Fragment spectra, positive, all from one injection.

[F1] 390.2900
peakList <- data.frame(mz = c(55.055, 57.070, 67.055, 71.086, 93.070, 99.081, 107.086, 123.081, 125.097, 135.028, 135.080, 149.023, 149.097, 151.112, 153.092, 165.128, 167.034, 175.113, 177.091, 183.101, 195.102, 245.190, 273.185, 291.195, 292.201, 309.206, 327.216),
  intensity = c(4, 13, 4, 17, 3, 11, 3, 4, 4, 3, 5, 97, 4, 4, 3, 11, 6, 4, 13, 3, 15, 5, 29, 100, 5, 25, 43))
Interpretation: By mass alone: 99.081 C6H11O+, 71.086 C5H11+, 57.070 C4H9+. Elutes at 2.9 min.

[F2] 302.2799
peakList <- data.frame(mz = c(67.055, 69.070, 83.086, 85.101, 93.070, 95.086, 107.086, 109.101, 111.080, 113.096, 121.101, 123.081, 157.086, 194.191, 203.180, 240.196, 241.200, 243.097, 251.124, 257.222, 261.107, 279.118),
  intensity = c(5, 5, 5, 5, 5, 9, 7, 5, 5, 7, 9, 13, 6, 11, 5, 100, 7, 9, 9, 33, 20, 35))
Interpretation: Losses from the precursor: C2H7N to 257.222. By mass alone: 113.096 C7H13O+, 95.086 C7H11+, 93.070 C7H9+, 85.101 C6H13+, 67.055 C5H7+. Elutes at 2.9 min.

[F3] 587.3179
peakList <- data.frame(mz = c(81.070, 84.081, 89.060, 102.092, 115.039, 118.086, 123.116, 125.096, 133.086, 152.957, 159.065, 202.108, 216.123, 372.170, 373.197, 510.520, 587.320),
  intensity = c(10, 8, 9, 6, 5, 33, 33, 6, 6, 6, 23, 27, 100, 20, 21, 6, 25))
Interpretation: By mass alone: 133.086 C6H13O3+, 123.116 C9H15+, 118.086 C5H12NO2+, 102.092 C5H12NO+, 89.060 C4H9O2+, 84.081 C5H10N+, 81.070 C6H9+. Ranked ion formulas (unconfirmed): C29H51N2O6S2+, score 0.08. Elutes at 2.9 min.

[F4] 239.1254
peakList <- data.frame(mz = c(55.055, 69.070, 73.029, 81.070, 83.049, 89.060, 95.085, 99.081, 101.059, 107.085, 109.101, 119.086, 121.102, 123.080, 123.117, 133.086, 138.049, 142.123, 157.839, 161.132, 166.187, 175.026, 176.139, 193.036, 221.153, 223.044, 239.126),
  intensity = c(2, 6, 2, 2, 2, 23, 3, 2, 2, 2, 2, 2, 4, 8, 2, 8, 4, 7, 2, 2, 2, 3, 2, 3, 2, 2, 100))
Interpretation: Best ion formula, uncertain: C11H20NaO4+. Confidence 0.68. Elutes at 2.9 min.
Annotated peaks: 55.055 = C4H7+; 69.070 = C5H9+; 73.029 = C3H5O2+; 81.070 = C6H9+; 83.049 = C5H7O+; 89.060 = C4H9O2+; 95.085 = C7H11+; 99.081 = C6H11O+; 101.059 = C5H9O2+; 107.085 = C8H11+; 109.101 = C8H13+; 119.086 = C9H11+; 121.102 = C9H13+; 123.080 = C8H11O+; 123.117 = C9H15+; 133.086 = C6H13O3+; 239.126 = precursor

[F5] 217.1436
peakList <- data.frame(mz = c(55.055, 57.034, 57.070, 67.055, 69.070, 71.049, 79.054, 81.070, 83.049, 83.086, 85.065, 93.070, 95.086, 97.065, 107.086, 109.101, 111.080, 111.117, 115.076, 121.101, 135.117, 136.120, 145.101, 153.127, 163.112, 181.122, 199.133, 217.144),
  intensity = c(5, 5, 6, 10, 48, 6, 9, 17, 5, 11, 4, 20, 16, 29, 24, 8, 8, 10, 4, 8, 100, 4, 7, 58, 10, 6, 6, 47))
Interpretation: [M+H]+ of C11H20O4, probably Undecanedioic acid, O=C(O)CCCCCCCCCC(=O)O. Confidence 0.86. Elutes at 2.9 min.
Annotated peaks: 55.055 = C4H7+; 57.034 = C3H5O+; 57.070 = C4H9+; 67.055 = C5H7+; 69.070 = C5H9+; 71.049 = C4H7O+; 79.054 = C6H7+; 81.070 = C6H9+; 83.049 = C5H7O+; 83.086 = C6H11+; 85.065 = C5H9O+; 93.070 = C7H9+; 95.086 = C7H11+; 97.065 = C6H9O+; 107.086 = C8H11+; 109.101 = C8H13+; 111.080 = C7H11O+; 111.117 = C8H15+; 115.076 = C6H11O2+ (piece *CCCCCC(=O)O); 121.101 = C9H13+; 135.117 = C10H15+; 145.101 = C11H13+; 153.127 = C10H17O+; 163.112 = C11H15O+; 181.122 = C11H17O2+; 199.133 = C11H19O3+; 217.144 = precursor
Structure candidates for C11H20O4 [M+H]+, most likely first: Undecanedioic acid, O=C(O)CCCCCCCCCC(=O)O (0.86); other (0.14)

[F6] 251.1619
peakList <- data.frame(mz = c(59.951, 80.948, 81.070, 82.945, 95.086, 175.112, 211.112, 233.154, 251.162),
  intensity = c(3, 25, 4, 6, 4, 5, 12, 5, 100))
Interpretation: Best ion formula, uncertain: C13H24NaO3+. This scan alone may not settle the call. Elutes at 3.0 min.

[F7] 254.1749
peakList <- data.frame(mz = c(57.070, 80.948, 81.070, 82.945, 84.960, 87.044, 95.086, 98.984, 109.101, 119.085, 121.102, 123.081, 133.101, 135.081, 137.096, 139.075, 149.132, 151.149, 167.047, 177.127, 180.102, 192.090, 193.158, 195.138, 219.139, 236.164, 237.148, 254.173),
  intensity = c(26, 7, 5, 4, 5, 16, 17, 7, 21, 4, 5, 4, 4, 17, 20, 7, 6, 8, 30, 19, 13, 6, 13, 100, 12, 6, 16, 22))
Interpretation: Ion C14H24NO3+, likely [M+H]+ of C14H23NO3; structure open. Confidence 0.80. Elutes at 3.0 min.
Annotated peaks: 57.070 = C4H9+; 81.070 = C6H9+; 87.044 = C4H7O2+; 95.086 = C7H11+; 109.101 = C8H13+; 119.085 = C9H11+; 121.102 = C9H13+; 123.081 = C8H11O+; 133.101 = C10H13+; 135.081 = C9H11O+; 137.096 = C9H13O+; 139.075 = C8H11O2+; 149.132 = C11H17+; 151.149 = C11H19+; 177.127 = C12H17O+; 180.102 = C10H14NO2+; 193.158 = C13H21O+; 195.138 = C12H19O2+; 219.139 = C14H19O2+; 236.164 = C14H22NO2+; 237.148 = C14H21O3+; 254.173 = precursor
Structure candidates for C14H23NO3 [M+H]+, most likely first: 2-(2,4-ditert-butyl-5-oxofuran-2-yl)acetamide, CC(C)(C)C1=CC(CC(N)=O)(C(C)(C)C)OC1=O (0.21); other (0.79)

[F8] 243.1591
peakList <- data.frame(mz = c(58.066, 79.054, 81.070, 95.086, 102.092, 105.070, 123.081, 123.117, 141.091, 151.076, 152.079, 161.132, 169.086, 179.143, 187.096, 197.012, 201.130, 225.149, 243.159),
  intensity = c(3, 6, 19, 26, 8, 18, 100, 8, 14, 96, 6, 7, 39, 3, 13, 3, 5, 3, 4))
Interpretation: Ion C13H23O4+, likely [M+H]+ of C13H22O4; structure open. Confidence 0.88. Elutes at 3.0 min.
Annotated peaks: 79.054 = C6H7+; 81.070 = C6H9+; 95.086 = C7H11+; 105.070 = C8H9+; 123.081 = C8H11O+; 123.117 = C9H15+; 141.091 = C8H13O2+; 161.132 = C12H17+; 169.086 = C9H13O3+; 187.096 = C9H15O4+; 243.159 = precursor

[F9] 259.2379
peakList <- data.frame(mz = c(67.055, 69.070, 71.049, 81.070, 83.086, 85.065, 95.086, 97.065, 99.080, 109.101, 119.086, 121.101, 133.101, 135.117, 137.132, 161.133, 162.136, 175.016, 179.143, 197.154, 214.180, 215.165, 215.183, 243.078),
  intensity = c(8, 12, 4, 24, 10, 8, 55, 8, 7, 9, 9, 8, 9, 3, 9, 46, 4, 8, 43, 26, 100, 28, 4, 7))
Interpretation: Ion C14H31N2O2+, likely [M+H]+ of C14H30N2O2; structure open. This scan alone may not settle the call. Confidence 0.75. Elutes at 3.0 min.
Annotated peaks: 67.055 = C5H7+; 69.070 = C5H9+; 81.070 = C6H9+; 83.086 = C6H11+; 85.065 = C5H9O+; 95.086 = C7H11+; 97.065 = C6H9O+; 99.080 = C6H11O+; 109.101 = C8H13+; 119.086 = C9H11+; 121.101 = C9H13+; 133.101 = C10H13+; 137.132 = C10H17+; 214.180 = C12H24NO2+

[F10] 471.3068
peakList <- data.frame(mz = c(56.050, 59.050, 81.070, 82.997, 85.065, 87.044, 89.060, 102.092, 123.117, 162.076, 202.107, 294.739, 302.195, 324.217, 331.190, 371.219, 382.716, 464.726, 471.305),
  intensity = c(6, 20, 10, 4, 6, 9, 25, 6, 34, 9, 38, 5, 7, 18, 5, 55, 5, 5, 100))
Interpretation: Best ion formula, uncertain: C24H43N2O7+. Confidence 0.78. Elutes at 3.0 min.
Annotated peaks: 56.050 = C3H6N+; 59.050 = C3H7O+; 81.070 = C6H9+; 82.997 = H3O5+; 85.065 = C5H9O+; 87.044 = C4H7O2+; 102.092 = C5H12NO+; 123.117 = C9H15+; 162.076 = C6H12NO4+; 202.107 = C9H16NO4+; 302.195 = C15H28NO5+; 324.217 = C18H30NO4+; 371.219 = C18H31N2O6+; 471.305 = precursor

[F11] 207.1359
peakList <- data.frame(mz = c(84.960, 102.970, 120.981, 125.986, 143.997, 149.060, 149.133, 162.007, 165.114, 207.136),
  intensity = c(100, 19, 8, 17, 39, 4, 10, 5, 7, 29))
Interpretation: Composition C11H20NaO2+; not identified further. Another ion of the same compound would help confirm this. Much of the strong signal is not assigned to this ion. Elutes at 3.0 min.

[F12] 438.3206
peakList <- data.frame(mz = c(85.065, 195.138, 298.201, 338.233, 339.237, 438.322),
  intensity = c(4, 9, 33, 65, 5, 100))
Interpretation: Best ion formula, uncertain: C25H44NO5+. This scan alone may not settle the call. Confidence 0.79. Elutes at 3.0 min.
Annotated peaks: 85.065 = C5H9O+; 195.138 = C12H19O2+; 298.201 = C16H28NO4+; 338.233 = C19H32NO4+; 438.322 = precursor

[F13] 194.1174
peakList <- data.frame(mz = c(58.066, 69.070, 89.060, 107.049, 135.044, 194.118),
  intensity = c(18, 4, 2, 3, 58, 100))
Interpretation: Ion C11H16NO2+, likely [M]+ of C11H16NO2; structure open. Confidence 0.88. Elutes at 3.0 min.
Annotated peaks: 58.066 = C3H8N+; 69.070 = C5H9+; 107.049 = C7H7O+; 135.044 = C8H7O2+; 194.118 = precursor
Structure candidates for C11H16NO2 [M]+, most likely first: (4-carboxyphenyl)methyl-trimethylazanium, C[N+](C)(C)Cc1ccc(C(=O)O)cc1 (0.57); (3-carboxyphenyl)methyl-trimethylazanium, C[N+](C)(C)Cc1cccc(C(=O)O)c1 (0.06); other (0.37)

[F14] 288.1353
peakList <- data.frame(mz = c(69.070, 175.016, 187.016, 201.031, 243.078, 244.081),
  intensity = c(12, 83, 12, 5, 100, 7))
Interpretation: Losses from the precursor: C2H7N to 243.078. By mass alone: 69.070 C5H9+. Ranked ion formulas (unconfirmed): C13H23NO4P+, score 0.08. Elutes at 3.0 min.

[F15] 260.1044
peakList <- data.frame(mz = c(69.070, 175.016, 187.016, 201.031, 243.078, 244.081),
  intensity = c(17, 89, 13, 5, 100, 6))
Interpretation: Best ion formula, uncertain: C11H19NO4P+. Another ion of the same compound would help confirm this. Confidence 0.72. Elutes at 3.1 min.
Annotated peaks: 69.070 = C5H9+; 175.016 = C6H8O4P+; 187.016 = C7H8O4P+; 201.031 = C8H10O4P+; 243.078 = C11H16O4P+

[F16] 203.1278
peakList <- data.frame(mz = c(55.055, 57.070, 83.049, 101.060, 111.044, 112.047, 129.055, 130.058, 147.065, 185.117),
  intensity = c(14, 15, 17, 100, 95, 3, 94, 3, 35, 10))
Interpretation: Tentatively 6-butoxy-6-oxohexanoic acid, CCCCOC(=O)CCCCC(=O)O (C10H18O4, [M+H]+). Confidence 0.57. Elutes at 3.1 min.
Annotated peaks: 55.055 = C4H7+; 57.070 = C4H9+; 83.049 = C5H7O+; 101.060 = C5H9O2+; 111.044 = C6H7O2+; 129.055 = C6H9O3+; 147.065 = C6H11O4+; 185.117 = C10H17O3+
Structure candidates for C10H18O4 [M+H]+, most likely first: 6-butoxy-6-oxohexanoic acid, CCCCOC(=O)CCCCC(=O)O (0.57); other (0.43)

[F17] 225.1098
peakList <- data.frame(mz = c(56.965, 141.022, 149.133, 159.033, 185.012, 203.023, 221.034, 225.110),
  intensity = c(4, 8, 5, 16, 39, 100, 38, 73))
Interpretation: Composition C10H18NaO4+; not identified further. Another ion of the same compound would help confirm this. Much of the strong signal is not assigned to this ion. Elutes at 3.1 min.

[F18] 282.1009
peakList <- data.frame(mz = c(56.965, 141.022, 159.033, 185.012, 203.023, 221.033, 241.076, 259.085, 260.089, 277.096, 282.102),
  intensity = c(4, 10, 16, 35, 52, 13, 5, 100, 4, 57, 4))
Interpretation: Reads as metal adduct ion. Confidence 0.69. Elutes at 3.1 min.

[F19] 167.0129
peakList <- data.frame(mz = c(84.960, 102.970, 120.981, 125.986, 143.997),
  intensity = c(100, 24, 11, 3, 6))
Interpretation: Reads as inorganic or metal-containing ion. Confidence 0.80. Elutes at 3.1 min.

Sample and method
Source given for the study: environmental samples
Acquired on: Q Exactive
Preparation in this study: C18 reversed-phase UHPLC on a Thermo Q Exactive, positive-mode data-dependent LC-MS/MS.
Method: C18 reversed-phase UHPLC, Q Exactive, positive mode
Project: EMP 500 Metabolomics
Accession: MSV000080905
